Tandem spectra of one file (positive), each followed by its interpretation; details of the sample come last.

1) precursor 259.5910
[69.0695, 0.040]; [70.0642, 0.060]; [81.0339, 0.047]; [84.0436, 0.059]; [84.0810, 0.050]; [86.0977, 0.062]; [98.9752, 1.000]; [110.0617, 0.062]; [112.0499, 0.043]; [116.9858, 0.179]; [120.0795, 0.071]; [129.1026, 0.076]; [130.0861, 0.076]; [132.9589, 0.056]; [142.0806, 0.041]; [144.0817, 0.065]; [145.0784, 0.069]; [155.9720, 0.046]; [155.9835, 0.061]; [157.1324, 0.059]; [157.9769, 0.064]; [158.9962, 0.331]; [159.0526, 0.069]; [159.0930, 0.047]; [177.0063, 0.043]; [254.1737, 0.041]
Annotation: No formula scored well. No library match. Observed at 1.9 min.

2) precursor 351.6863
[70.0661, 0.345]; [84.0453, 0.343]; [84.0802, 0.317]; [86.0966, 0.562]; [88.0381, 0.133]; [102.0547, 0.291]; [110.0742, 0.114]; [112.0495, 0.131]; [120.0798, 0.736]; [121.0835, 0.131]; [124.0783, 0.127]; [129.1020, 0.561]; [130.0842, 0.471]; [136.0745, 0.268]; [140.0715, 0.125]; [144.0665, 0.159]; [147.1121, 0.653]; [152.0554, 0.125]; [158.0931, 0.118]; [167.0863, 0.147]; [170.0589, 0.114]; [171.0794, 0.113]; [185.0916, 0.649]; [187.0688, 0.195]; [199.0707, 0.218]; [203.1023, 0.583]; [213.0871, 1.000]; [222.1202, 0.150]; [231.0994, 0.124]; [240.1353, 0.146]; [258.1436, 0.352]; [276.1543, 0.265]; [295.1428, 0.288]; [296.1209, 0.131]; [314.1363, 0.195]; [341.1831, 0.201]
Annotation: Small ions: 120.0798 C8H10N+, 102.0547 C4H8NO2+, 88.0381 C3H6NO2+, 86.0966 C5H12N+, 84.0802 C5H10N+. No formula scored well. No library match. Observed at 2.0 min.

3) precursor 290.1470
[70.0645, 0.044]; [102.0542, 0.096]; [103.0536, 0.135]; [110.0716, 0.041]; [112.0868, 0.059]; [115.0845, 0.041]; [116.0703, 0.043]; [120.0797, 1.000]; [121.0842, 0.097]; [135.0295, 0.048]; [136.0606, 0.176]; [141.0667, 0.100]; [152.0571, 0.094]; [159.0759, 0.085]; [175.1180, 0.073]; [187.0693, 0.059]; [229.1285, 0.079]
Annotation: Small ions: 120.0797 C8H10N+, 103.0536 C8H7+, 102.0542 C4H8NO2+. No formula scored well. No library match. Observed at 2.1 min.

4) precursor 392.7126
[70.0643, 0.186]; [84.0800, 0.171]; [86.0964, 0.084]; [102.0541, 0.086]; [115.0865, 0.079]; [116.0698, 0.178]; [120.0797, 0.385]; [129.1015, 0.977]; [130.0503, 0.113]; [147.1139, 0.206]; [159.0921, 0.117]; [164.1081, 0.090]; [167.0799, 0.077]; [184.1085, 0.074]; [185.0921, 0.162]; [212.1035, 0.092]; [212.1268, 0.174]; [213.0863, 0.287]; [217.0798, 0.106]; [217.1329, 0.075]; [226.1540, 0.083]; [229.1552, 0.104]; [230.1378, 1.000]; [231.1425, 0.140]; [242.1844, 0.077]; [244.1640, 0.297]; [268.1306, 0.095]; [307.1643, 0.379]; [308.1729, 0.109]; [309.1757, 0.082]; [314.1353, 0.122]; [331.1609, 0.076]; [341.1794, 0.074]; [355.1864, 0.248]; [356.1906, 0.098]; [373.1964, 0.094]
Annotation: Small ions: 120.0797 C8H10N+, 116.0698 C5H10NO2+, 115.0865 C5H11N2O+, 102.0541 C4H8NO2+, 86.0964 C5H12N+, 84.0800 C5H10N+, 70.0643 C4H8N+. No formula scored well. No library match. Observed at 2.1 min.

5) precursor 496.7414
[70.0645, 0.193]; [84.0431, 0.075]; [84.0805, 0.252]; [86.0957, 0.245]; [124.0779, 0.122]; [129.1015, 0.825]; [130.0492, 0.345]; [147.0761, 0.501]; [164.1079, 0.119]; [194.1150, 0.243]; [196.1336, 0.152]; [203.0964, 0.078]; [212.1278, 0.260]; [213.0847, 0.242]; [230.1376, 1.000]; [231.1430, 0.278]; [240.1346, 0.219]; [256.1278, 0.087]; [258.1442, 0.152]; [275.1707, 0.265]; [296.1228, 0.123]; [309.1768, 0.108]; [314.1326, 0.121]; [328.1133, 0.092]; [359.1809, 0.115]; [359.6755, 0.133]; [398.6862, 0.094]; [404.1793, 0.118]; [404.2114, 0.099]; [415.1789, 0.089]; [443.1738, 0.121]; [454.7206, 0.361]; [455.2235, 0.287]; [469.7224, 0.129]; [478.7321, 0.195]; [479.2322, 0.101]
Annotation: Neutral losses: H2O to 478.7321. Small ions: 130.0492 C5H8NO3+, 86.0957 C5H12N+, 84.0805 C5H10N+, 70.0645 C4H8N+. No formula scored well. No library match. Observed at 2.1 min.

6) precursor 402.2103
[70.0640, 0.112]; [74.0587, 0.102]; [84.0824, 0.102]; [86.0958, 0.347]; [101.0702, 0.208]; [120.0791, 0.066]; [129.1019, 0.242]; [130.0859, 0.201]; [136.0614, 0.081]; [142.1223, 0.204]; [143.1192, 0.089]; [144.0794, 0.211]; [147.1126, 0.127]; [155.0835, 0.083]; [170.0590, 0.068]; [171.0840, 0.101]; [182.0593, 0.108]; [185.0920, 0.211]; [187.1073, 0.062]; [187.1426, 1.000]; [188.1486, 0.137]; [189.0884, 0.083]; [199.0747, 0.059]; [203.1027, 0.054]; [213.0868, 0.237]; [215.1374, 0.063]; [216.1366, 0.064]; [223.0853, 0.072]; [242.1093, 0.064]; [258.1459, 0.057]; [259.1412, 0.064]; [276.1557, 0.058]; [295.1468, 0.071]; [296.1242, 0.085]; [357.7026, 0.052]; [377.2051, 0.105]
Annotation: Small ions: 101.0702 C4H9N2O+, 86.0958 C5H12N+, 74.0587 C3H8NO+, 70.0640 C4H8N+. No formula scored well. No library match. Observed at 2.1 min.

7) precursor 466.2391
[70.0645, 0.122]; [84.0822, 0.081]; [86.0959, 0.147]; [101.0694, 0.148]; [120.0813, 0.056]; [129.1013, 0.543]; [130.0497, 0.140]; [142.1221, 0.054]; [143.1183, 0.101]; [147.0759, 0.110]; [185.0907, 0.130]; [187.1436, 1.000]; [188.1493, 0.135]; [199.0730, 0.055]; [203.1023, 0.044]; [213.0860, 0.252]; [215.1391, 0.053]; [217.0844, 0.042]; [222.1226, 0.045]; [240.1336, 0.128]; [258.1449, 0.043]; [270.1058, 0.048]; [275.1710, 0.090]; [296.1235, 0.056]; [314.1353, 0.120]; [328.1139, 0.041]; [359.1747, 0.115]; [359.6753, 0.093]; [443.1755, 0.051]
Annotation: Small ions: 143.1183 C7H15N2O+, 130.0497 C5H8NO3+, 120.0813 C8H10N+, 101.0694 C4H9N2O+, 86.0959 C5H12N+, 70.0645 C4H8N+. No formula scored well. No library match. Observed at 2.1 min.

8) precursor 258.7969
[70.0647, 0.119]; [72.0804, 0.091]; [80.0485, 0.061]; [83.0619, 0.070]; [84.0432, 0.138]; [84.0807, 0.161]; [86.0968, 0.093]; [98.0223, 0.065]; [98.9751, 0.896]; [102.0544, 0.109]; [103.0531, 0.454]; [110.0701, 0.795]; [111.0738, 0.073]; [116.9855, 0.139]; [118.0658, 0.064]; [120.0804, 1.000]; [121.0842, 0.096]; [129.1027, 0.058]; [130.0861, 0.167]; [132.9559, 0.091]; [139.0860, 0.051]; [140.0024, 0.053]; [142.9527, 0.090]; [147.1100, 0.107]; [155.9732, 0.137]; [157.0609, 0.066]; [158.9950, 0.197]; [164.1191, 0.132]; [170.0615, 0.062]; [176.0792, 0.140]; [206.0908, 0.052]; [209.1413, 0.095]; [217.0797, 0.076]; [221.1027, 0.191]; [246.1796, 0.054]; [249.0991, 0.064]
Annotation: No formula scored well. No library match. Observed at 2.1 min.

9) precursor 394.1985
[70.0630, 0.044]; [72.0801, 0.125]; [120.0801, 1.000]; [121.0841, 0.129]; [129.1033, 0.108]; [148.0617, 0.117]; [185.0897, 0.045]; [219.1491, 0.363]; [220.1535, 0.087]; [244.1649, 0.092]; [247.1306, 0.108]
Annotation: Small ions: 120.0801 C8H10N+, 72.0801 C4H10N+. No formula scored well. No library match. Observed at 2.2 min.

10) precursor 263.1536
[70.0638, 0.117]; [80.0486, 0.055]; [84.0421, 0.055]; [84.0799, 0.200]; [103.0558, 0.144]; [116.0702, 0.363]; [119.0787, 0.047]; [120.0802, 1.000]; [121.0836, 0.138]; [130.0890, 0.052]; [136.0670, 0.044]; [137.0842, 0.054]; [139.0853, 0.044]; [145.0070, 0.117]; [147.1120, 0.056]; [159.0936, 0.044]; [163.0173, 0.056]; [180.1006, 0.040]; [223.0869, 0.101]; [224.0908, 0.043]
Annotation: Small ions: 116.0702 C5H10NO2+, 84.0799 C5H10N+, 80.0486 C5H6N+, 70.0638 C4H8N+. No formula scored well. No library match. Observed at 2.3 min.

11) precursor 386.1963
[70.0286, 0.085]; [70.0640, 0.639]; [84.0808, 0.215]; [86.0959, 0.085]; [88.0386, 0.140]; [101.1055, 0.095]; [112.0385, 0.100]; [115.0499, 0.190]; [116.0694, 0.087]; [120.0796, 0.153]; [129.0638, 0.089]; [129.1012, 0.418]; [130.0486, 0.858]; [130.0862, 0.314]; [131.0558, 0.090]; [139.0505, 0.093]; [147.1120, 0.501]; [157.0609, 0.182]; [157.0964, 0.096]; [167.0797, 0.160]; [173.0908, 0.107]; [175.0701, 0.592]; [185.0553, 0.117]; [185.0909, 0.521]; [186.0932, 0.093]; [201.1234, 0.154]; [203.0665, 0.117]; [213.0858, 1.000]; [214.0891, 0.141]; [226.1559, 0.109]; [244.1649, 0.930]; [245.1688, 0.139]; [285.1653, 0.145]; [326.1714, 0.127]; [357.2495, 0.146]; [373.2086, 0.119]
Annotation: Small ions: 130.0862 C6H12NO2+, 116.0694 C5H10NO2+, 112.0385 C5H6NO2+, 88.0386 C3H6NO2+, 86.0959 C5H12N+, 84.0808 C5H10N+, 70.0640 C4H8N+, 70.0286 C3H4NO+. No formula scored well. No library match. Observed at 2.3 min.

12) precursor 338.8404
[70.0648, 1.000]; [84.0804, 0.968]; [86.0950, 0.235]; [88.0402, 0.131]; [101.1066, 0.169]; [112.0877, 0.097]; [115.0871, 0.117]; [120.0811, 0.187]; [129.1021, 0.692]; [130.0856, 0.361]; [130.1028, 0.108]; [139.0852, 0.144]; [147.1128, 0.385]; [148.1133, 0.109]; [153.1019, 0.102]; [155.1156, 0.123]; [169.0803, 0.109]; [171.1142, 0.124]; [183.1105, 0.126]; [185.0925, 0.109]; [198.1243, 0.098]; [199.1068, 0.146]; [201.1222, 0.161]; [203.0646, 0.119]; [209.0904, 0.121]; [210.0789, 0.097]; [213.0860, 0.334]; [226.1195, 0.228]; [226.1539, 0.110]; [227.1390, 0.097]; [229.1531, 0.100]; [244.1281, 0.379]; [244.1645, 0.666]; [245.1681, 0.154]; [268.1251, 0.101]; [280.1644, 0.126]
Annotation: Small ions: 120.0811 C8H10N+, 115.0871 C5H11N2O+, 101.1066 C5H13N2+, 86.0950 C5H12N+, 84.0804 C5H10N+, 70.0648 C4H8N+. No formula scored well. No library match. Observed at 2.3 min.

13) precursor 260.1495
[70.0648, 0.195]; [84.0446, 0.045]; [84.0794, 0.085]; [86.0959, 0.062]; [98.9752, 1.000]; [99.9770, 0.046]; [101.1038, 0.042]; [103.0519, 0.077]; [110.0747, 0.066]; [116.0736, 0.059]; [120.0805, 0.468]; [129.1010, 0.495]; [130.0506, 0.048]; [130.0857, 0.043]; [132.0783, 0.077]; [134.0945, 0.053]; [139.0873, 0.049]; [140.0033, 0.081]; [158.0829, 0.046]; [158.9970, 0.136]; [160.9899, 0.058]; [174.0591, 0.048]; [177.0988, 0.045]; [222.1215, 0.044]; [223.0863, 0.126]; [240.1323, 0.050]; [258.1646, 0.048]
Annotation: Ion formula probably C12H22NO5+. This spectrum alone may not be enough to confirm it. Some main peaks are unassigned, so the spectrum may be mixed. Observed at 2.5 min.

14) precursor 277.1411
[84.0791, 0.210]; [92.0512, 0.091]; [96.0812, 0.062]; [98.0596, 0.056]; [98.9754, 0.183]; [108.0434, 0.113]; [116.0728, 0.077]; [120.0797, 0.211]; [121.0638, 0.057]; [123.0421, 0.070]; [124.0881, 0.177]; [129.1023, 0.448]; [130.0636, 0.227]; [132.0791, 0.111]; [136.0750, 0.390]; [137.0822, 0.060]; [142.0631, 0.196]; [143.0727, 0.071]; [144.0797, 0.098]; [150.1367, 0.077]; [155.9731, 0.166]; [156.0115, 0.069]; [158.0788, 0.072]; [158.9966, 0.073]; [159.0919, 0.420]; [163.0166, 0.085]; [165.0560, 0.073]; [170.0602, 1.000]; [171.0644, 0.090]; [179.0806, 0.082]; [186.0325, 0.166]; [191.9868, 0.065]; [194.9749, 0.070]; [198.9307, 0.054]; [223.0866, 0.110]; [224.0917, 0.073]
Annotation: Small ions: 144.0797 C10H10N+, 129.1023 C6H13N2O+, 120.0797 C8H10N+, 96.0812 C6H10N+. No formula scored well. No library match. Observed at 2.5 min.

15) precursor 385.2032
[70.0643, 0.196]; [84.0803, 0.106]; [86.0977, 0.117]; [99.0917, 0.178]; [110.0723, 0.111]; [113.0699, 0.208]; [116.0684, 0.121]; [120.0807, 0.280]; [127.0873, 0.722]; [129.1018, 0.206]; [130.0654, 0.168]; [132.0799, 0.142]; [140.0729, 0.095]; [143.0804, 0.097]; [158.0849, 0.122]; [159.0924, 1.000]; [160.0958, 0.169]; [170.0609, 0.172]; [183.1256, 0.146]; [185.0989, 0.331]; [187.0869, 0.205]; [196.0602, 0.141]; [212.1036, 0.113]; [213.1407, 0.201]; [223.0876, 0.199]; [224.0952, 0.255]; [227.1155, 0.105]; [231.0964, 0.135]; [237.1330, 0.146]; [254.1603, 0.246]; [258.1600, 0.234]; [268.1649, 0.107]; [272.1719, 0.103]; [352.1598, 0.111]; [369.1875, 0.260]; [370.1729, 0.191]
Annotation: Small ions: 143.0804 C6H11N2O2+, 132.0799 C9H10N+, 130.0654 C9H8N+, 120.0807 C8H10N+, 113.0699 C5H9N2O+, 99.0917 C5H11N2+, 84.0803 C5H10N+, 70.0643 C4H8N+. No formula scored well. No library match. Observed at 2.7 min.

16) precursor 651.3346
[84.0812, 0.155] = C5H10N+; [120.0816, 0.140]; [129.1021, 0.794] = C6H13N2O+; [130.1058, 0.109]; [147.1167, 0.095] = C11H15+; [159.0947, 0.062]; [185.0905, 0.063] = C8H13N2O3+; [195.1481, 0.050] = C11H19N2O+; [213.0857, 0.078]; [217.0939, 0.057]; [223.0874, 0.098]; [235.1107, 0.141] = C17H15O+; [240.1350, 1.000]; [241.1326, 0.082] = C15H17N2O+; [243.1358, 0.071]; [243.1714, 0.100]; [244.1278, 0.071] = C10H18N3O4+; [245.0794, 0.059]; [245.1299, 0.055] = C19H17+; [248.1487, 0.056]; [258.1452, 0.218]; [260.1975, 0.328]; [263.1039, 0.229]; [264.1049, 0.093]; [276.1563, 0.087]; [371.2300, 0.150] = C22H31N2O3+; [372.1628, 0.058]; [372.2328, 0.067]; [389.2427, 0.225]; [392.1479, 0.289]; [484.2228, 0.052]; [504.1243, 0.052]; [538.2567, 0.071]; [615.3171, 0.071]; [634.3217, 0.061]; [651.3351, 0.975] = C30H47N6O10+ precursor
Annotation: C30H47N6O10+; most likely C30H46N6O10 as [M+H]+. No structure assigned. Observed at 2.7 min.

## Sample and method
Source: Pseudomonas aeruginosa
MS platform: impact
Preparation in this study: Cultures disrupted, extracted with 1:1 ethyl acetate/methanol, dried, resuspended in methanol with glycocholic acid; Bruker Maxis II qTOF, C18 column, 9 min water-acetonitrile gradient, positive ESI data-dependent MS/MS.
This injection: setting: static 24-well plate, 37 C; time: 72 h; strain: PAO1; medium: ASMDM artificial sputum medium; porcine gastric mucin % w/v: 1
Title: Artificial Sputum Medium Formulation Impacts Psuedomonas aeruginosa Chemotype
